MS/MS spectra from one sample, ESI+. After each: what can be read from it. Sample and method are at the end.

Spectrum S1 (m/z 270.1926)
70.066 64 C4H8N+
84.082 59 C5H10N+
91.055 54 C7H7+
98.061 324 C5H8NO+
103.057 46
107.048 68
110.065 39
112.089 42
119.050 32
121.065 99 C8H9O+
123.080 67
129.103 60 C6H13N2O+
130.089 34
133.100 34
135.082 30
136.079 38
138.128 156 C9H16N+
141.102 123 C7H13N2O+
143.087 30
149.061 113
166.123 210 C10H16NO+
183.150 579 C10H19N2O+ (C2H5N3O lost)
184.153 70
211.145 999 C11H19N2O2+ (CH5N3 lost)
212.145 79
225.169 48
253.166 53 C12H21N4O2+ (NH3 lost)
270.194 172 C12H24N5O2+ precursor
Annotation: [M+H]+ of C12H23N5O2; a weak lead is cyclo(L-Leu-Arg), CC(C)CC1NC(=O)C(CCCNC(=N)N)NC1=O or something close to it. Class: Carboxylic acids and derivatives. (p = 0.59). Retention time: 1.2 min.
Structure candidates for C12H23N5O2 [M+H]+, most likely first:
cyclo(L-Leu-Arg), CC(C)CC1NC(=O)C(CCCNC(=N)N)NC1=O (59%)
CCC(C)C1NC(=O)C(CCCNC(=N)N)NC1=O (in silico) (5%)
something else (36%)

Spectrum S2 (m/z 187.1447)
69.070 109 C5H9+
84.081 999 C5H10N+
86.097 883 C5H12N+
91.058 77
111.079 55
118.969 50
123.044 70
123.080 51
129.104 87 C6H13N2O+ (C3H6O lost)
130.088 407
147.113 120 C6H15N2O2+ (C3H4 lost)
Annotation: C9H19N2O2+; most likely C9H18N2O2 as [M+H]+. No structure assigned. (p = 0.79). Retention time: 0.7 min.

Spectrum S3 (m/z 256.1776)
70.066 37
72.080 59
84.045 101 C4H6NO+
84.081 262 C5H10N+
86.098 107 C5H12N+
91.054 38
98.061 283 C5H8NO+
99.092 39
107.052 32
110.072 123 C5H8N3+
113.036 33
120.083 69
123.045 66 C7H7O2+
124.113 120 C8H14N+
125.059 35
126.061 43
127.088 125 C6H11N2O+
128.105 58
129.102 81 C6H13N2O+
130.087 168 C6H12NO2+
136.075 98
143.118 54 C7H15N2O+
146.061 34
147.113 121 C6H15N2O2+
149.061 38
152.107 261 C7H12N4+•
167.078 47
169.134 619 C9H17N2O+ (C2H5N3O lost)
170.140 55
175.089 31
175.123 49
176.070 43
197.129 999
198.132 137
239.149 41
256.175 171
Annotation: C11H22N5O2+; most likely C11H21N5O2 as [M+H]+. No structure assigned. (p = 0.89). Retention time: 0.6 min.
Structure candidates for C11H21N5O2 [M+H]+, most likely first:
CC(C)C1NC(=O)C(CCCNC(=N)N)NC1=O (in silico) (11%)
something else (89%)

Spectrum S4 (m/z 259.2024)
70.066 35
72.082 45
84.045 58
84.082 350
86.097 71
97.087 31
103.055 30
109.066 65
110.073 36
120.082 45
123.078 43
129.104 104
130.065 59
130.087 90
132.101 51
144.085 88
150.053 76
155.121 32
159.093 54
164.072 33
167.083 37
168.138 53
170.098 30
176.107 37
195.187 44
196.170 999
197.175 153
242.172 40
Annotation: Low-mass fragments fit 86.097 C5H12N+, 84.045 C4H6NO+. No formula scored well. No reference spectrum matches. Retention time: 1.2 min.

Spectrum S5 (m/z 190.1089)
67.055 42 C5H7+
70.066 174 C4H8N+
72.081 312 C4H10N+
73.085 53
81.072 62
82.066 203 C5H8N+
83.050 140 C5H7O+
84.045 154 C4H6NO+
84.082 934 C5H10N+
85.085 114
86.098 107 C5H12N+
96.082 81 C6H10N+ (C2H6O4 lost)
98.097 999 C6H12N+ (C2H4O4 lost)
99.045 54 C5H7O2+ (C3H9NO2 lost)
99.101 81
100.076 60 C5H10NO+ (C3H6O3 lost)
101.060 195 C5H9O2+ (C3H7NO2 lost)
110.025 138 C5H4NO2+ (C3H12O2 lost)
110.071 236
112.077 82
113.108 41
117.055 48 C5H9O3+ (C3H7NO lost)
121.967 39
124.076 112 C7H10NO+ (CH6O3 lost)
126.092 673 C7H12NO+ (CH2O2 + H2O lost)
127.095 40
128.070 170 C6H10NO2+ (C2H6O2 lost)
128.106 52
130.088 81
136.076 109 C8H10NO+ (3 H2O lost)
142.086 93
142.123 65
143.034 44
144.107 369
167.074 43
174.078 44 C7H12NO4+ (CH4 lost)
Annotation: Tentative composition C8H16NO4+. The call may need more than this one scan. (p = 0.56). Retention time: 0.4 min.

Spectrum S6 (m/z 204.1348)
70.067 119
71.053 232
81.036 46
84.083 248
85.029 47 C4H5O2+
86.098 187
88.086 99
91.055 123 C7H7+
98.025 57 C4H4NO2+
99.045 165 C5H7O2+
99.064 40
100.023 40
103.056 97
110.976 46
112.078 88
112.113 142 C7H14N+ (CH4N2O3 lost)
116.071 64 C5H10NO2+ (C3H8N2O lost)
119.049 41
120.082 181
123.083 49
127.086 83
128.068 48
129.103 41 C6H13N2O+ (C2H5NO2 lost)
130.065 70
130.088 106
133.035 61
134.081 87 C5H12NO3+ (C3H6N2 lost)
136.081 82
138.127 125
146.063 44
158.129 999 C7H16N3O+ (CH2O2 lost)
159.133 91
166.123 48
167.126 46
175.119 90
204.135 455 C8H18N3O3+ precursor
Annotation: Tentative composition C8H18N3O3+. (p = 0.52). Retention time: 0.4 min.

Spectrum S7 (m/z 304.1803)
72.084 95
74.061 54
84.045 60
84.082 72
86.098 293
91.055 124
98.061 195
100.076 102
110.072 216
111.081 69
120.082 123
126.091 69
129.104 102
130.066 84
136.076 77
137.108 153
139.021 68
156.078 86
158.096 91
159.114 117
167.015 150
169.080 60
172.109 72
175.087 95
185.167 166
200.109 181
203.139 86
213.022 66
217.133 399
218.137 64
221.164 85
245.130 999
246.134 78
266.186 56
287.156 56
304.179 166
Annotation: Low-mass fragments fit 137.108 C8H13N2+, 130.066 C9H8N+, 120.082 C8H10N+, 111.081 C7H11O+, 110.072 C5H8N3+, 100.076 C5H10NO+, 98.061 C5H8NO+, 91.055 C7H7+, 84.082 C5H10N+, 84.045 C4H6NO+, 74.061 C3H8NO+. Often a marker: 110.072 (histidine immonium); isomers are possible. No formula scored well. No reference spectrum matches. Retention time: 1.4 min.

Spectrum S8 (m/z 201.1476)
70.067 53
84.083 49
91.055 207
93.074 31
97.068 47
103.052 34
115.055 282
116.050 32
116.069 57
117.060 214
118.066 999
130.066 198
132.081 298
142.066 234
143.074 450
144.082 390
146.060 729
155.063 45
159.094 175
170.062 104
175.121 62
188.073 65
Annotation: No formula scored well. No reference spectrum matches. Retention time: 1.3 min.

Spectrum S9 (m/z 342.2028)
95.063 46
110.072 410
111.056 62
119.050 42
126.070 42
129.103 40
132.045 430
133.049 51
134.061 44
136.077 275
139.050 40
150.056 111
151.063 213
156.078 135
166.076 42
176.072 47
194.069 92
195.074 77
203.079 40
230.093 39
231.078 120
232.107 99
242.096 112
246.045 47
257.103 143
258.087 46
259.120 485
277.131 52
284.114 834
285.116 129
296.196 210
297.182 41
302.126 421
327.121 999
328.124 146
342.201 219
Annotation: Low-mass fragments fit 136.077 C8H10NO+, 111.056 C5H7N2O+. Often a marker: 136.077 (tyrosine immonium); isomers are possible. No formula scored well. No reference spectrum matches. Retention time: 1.5 min.

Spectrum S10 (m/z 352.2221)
72.081 47 C4H10N+
84.080 47
102.056 46 C4H8NO2+
110.071 45
114.090 74
120.081 67 C8H10N+
122.060 53 C7H8NO+
123.045 280 C7H7O2+
123.076 42
126.051 37
129.103 52 C6H13N2O+
136.078 61
138.056 58 C7H8NO2+
150.054 38
151.038 37
152.071 93 C8H10NO2+
161.061 61 C10H9O2+
162.058 112
164.069 48
165.056 241 C9H9O3+
166.061 46
171.151 48 C9H19N2O+
175.121 38
179.037 54
181.048 41
188.071 43 C11H10NO2+
206.119 62 C12H16NO2+
208.063 44
211.099 37
222.073 42
222.114 999 C12H16NO3+
223.115 169
241.074 44
293.152 40
294.180 40
352.223 188 C18H30N3O4+ precursor
Annotation: C18H30N3O4+; most likely C18H29N3O4 as [M+H]+. No structure assigned. A better scan would help confirm this. (p = 0.74). Retention time: 1.6 min.
Structure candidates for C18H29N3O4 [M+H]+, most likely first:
CC(=O)NCCCCNCCCNC(=O)CCc1ccc(O)c(O)c1 (in silico) (10%)
CC(=O)NCCCNCCCCNC(=O)CCc1ccc(O)c(O)c1 (in silico) (5%)
something else (85%)

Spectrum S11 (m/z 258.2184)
70.065 58 C4H8N+
84.045 999 C4H6NO+
84.082 191
85.029 78 C4H5O2+
86.097 970 C5H12N+
96.080 72 C6H10N+
100.076 334 C5H10NO+
101.072 177 C4H9N2O+
102.056 238 C4H8NO2+
109.065 69 C7H9O+
110.073 176 C5H8N3+
116.071 122 C5H10NO2+
120.081 72 C8H10N+
121.063 66
123.080 128 C8H11O+
127.086 60
128.107 167 C7H14NO+
129.065 100
129.104 187 C6H13N2O+
130.085 199
130.105 70
132.104 731
139.078 63
141.069 75
142.124 93 C8H16NO+
146.062 70
147.115 76
154.084 87
157.133 132
159.092 63
167.070 70
175.126 63
183.114 59
187.111 58
197.128 183
243.135 72
Annotation: Tentative composition C13H28N3O2+. The call may need more than this one scan. (p = 0.67). Retention time: 0.9 min.
Structure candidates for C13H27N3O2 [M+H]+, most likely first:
N-[4-[3-(propanoylamino)propylamino]butyl]propanamide, CCC(=O)NCCCCNCCCNC(=O)CC (16%)
something else (84%)

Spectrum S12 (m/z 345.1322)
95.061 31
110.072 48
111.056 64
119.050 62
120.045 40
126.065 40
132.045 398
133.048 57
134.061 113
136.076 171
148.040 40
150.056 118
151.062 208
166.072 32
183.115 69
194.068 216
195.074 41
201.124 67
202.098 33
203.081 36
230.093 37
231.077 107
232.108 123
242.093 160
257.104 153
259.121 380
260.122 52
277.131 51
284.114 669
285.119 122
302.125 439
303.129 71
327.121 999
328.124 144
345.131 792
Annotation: Low-mass fragments fit 111.056 C5H7N2O+. Formula candidates: C15H17N6O4+, score 0.19. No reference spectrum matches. Retention time: 1.5 min.

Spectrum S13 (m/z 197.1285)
70.064 36
72.081 59 C4H10N+
84.082 448 C5H10N+
85.083 77
86.096 47
91.054 105 C7H7+
93.069 42
103.055 343 C8H7+ (C2H10N2O2 lost)
105.072 84
107.050 46 C7H7O+ (C3H10N2O lost)
110.074 121
112.088 42
117.057 54
119.086 61 C9H11+ (CH6N2O2 lost)
120.081 999 C8H10N+ (C2H7NO2 lost)
121.085 96
122.064 34
123.080 88
126.095 34
130.065 46
130.087 189 C6H12NO2+ (C4H5N lost)
133.078 43
137.097 38
141.103 41 C7H13N2O+ (C3H4O lost)
147.117 34
149.109 51 C9H13N2+ (CH4O2 lost)
150.092 46 C9H12NO+ (CH5NO lost)
150.115 40
152.057 55
168.101 82
181.062 35
Annotation: [M+NH4]+ of C10H13NO2; a weak lead is Methyl l-phenylalaninate, COC(=O)C(N)Cc1ccccc1 or something close to it. (p = 0.51). Retention time: 0.7 min.
Structure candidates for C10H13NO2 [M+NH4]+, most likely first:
Methyl l-phenylalaninate, COC(=O)C(N)Cc1ccccc1 (34%)
N-(2-hydroxy-2-phenylethyl)acetamide, CC(=O)NCC(O)c1ccccc1 (4%)
something else (62%)

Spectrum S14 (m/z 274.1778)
70.066 70 C4H8N+
72.083 55
84.050 67
84.080 214 C5H10N+
85.065 66 C5H9O+
86.097 979 C5H12N+
102.055 67 C4H8NO2+
107.050 999 C7H7O+
107.086 79 C8H11+
110.071 232
116.075 61
120.081 129 C8H10N+
121.065 83
123.080 108 C6H9N3+•
126.022 285
127.084 52
129.103 185 C6H13N2O+
130.087 234 C6H12NO2+
131.090 53
132.103 94 C6H14NO2+
133.033 71
134.097 65 C9H12N+
136.076 110 C8H10NO+
137.060 56 C8H9O2+
144.102 133
147.095 77
156.074 105
157.134 324 C8H17N2O+
159.080 76
161.094 89 C6H13N2O3+
169.099 61 C8H13N2O2+
173.128 138
175.119 159
181.086 64 C10H13O3+ (C2H11N3O lost)
196.068 54
272.180 103
Annotation: Tentative composition C12H24N3O4+. Another ion of the same compound would help confirm this. (p = 0.57). Retention time: 0.9 min.

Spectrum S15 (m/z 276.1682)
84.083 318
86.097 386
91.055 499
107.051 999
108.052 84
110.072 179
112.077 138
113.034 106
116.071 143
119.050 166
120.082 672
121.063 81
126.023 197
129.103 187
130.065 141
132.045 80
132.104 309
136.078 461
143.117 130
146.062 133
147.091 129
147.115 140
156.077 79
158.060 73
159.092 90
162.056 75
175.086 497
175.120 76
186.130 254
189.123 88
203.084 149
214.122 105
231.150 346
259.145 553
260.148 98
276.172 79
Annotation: Low-mass fragments fit 156.077 C6H10N3O2+, 129.103 C6H13N2O+, 120.082 C8H10N+, 116.071 C5H10NO2+, 112.077 C6H10NO+, 110.072 C5H8N3+, 107.051 C7H7O+, 91.055 C7H7+, 86.097 C5H12N+. Often a marker: 120.082 (phenylalanine immonium), 110.072 (histidine immonium), 91.055 (benzyl or tropylium); isomers are possible. Formula candidates: C13H23N3NaO2+, score 0.10. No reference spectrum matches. Retention time: 1.0 min.

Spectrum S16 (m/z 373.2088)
70.067 227
84.045 187 C4H6NO+
84.082 90 C5H10N+
86.098 205 C5H12N+
96.057 70
101.071 75 C4H9N2O+
102.054 71
110.071 122 C5H8N3+
127.053 100
129.102 143 C6H13N2O+
130.087 265 C6H12NO2+
131.083 100
132.101 83
133.062 140 C4H9N2O3+
147.112 100
151.121 94
156.076 82
157.073 80 C5H9N4O2+
167.048 85
167.082 109 C8H11N2O2+
169.132 117
181.062 173 C8H9N2O3+
187.146 115 C9H19N2O2+
197.129 205 C10H17N2O2+
198.088 72 C8H12N3O3+
199.073 100 C8H11N2O4+
209.056 85
212.096 71
215.140 999 C10H19N2O3+
216.099 80 C8H14N3O4+
216.142 77
226.083 133 C9H12N3O4+
294.148 83
302.178 89
326.212 107
371.229 72
Annotation: C16H29N4O6+; most likely C16H28N4O6 as [M+H]+. No structure assigned. (p = 0.81). Retention time: 1.1 min.

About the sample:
Organism: Mus musculus
Instrument: maXis
Study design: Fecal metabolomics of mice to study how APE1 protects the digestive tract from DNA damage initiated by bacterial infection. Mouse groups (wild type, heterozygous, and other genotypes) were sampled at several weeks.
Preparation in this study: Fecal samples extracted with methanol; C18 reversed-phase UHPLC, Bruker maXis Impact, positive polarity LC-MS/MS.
Extract: methanol
Method: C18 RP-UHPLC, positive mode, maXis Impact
Material: feces
Title: SEED Mouse Fecal
